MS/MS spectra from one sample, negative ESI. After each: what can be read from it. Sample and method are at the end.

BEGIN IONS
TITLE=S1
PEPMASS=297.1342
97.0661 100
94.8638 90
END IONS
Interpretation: Tentative composition C15H21O6-. A better scan would help confirm this. The spectrum may be mixed. Eluted at 0.5 min. Energy setting: 30.

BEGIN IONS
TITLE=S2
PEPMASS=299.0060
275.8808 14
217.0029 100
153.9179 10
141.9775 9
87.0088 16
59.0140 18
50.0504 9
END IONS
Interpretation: Formula: undetermined. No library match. The spectrum may be mixed. Eluted at 0.5 min. Energy setting: 30.

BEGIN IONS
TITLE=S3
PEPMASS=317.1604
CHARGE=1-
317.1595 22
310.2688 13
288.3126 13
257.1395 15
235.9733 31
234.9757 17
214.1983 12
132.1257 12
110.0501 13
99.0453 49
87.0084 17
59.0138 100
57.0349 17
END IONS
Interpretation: Neutral losses: C2H4O2 to 257.1395. Main product ions: 99.0453 C5H7O2-, 87.0084 C3H3O3-, 59.0138 C2H3O2-. Tentative composition C15H25O7-. Eluted at 0.5 min. Energy setting: 30.

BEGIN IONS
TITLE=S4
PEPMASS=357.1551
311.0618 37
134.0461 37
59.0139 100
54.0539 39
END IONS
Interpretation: Tentative composition C17H25O8-. Much of the strong signal is not assigned to this ion. The spectrum may be mixed. Eluted at 0.5 min. Energy setting: 30.

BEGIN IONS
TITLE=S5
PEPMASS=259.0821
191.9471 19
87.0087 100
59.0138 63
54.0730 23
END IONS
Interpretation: Fragments: 87.0087 C3H3O3-, 59.0138 C2H3O2-. Ion C11H15O7-, likely [M-H]- of C11H16O7; structure open. The spectrum may be mixed. Eluted at 0.5 min. Energy setting: 30.
Chance of each structure for C11H16O7 [M-H]-: CC(=O)OC1C(C)OC(O)(C(C)=O)C1(O)C(C)=O 10% | CC(=O)C1(O)OC(C)C(O)(C(C)=O)C1(O)C(C)=O 5% | methyl 4,6-diacetyloxyoxane-2-carboxylate, COC(=O)C1CC(OC(C)=O)CC(OC(C)=O)O1 4% | none of these 81%

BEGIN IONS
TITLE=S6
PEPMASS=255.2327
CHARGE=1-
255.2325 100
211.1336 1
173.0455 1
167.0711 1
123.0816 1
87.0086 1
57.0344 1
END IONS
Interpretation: Peaks explained: 123.0816 C8H11O-, 57.0344 C3H5O-. Ion C16H31O2-, likely [M-H]- of C16H32O2; structure open. Eluted at 0.5 min. Energy setting: 30.

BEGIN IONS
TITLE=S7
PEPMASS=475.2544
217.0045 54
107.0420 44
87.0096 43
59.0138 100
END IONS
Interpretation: Tentative composition C23H39O10-. Another ion of the same compound would help confirm this. The spectrum may be mixed. Eluted at 0.5 min. Energy setting: 30.

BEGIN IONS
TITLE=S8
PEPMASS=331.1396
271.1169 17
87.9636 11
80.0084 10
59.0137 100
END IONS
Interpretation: Tentative composition C15H23O8-. Eluted at 0.5 min. Energy setting: 30.

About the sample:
Sample origin: Caenorhabditis elegans
Mass spectrometer: Thermo Orbitrap ID-X Tribrid
Preparation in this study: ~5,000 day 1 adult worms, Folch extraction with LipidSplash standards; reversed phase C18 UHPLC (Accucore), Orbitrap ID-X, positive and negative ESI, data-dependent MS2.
Genotype: wild type
Material: whole worms (day 1 adults)
Time: day 1 adult
Medium: NGM plates with OP50, 51 mM NaCl
Method: negative mode lipidomics, C18
Project: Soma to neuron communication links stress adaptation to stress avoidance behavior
